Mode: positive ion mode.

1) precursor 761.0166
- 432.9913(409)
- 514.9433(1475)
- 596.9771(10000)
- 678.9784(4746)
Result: Reads as salt cluster ion (C18H27O18Na10+). A better scan would help confirm this. (p = 0.83). Eluted at 2.7 min.

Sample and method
Organism: Homo sapiens
Acquired on: LTQ Velos ETD
Preparation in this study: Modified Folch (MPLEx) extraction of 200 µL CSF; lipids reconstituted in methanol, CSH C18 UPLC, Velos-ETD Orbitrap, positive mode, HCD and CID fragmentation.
Material: cerebrospinal fluid
Clinical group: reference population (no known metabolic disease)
Method: lipidomics LC-MS/MS positive mode
Data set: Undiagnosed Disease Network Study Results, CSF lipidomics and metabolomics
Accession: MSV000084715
